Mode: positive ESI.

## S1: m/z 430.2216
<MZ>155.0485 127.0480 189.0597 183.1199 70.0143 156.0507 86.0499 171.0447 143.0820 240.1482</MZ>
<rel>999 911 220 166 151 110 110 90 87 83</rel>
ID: Not annotated. Observed at 68 s.

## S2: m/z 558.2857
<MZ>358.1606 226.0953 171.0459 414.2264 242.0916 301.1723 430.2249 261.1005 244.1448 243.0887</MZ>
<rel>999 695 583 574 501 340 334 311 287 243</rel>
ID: Tentative formulas, best first: C27H45NO9P+, score 0.24. Observed at 91 s.

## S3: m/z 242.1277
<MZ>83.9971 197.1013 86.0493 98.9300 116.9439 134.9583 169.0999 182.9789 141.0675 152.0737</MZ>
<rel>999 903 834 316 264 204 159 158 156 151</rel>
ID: Unassigned. Observed at 91 s.

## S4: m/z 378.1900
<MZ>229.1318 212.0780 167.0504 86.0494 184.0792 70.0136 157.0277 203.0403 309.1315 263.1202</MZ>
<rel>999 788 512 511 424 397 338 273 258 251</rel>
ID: Not annotated. Observed at 177 s.

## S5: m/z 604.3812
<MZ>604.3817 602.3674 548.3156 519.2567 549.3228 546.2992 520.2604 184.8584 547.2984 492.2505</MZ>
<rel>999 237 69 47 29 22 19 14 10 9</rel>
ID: Tentative formulas, best first: C41H50NO3+, score 0.15. Precursor loses C4H8 to 548.3156. Observed at 376 s.

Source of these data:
Species: Pseudomonas fluorescens
Acquired on: impact HD
Sample: extract: methanol; strain: DSM 106121; setting: growth temperature 30 C; medium: DSMZ medium 514
Project: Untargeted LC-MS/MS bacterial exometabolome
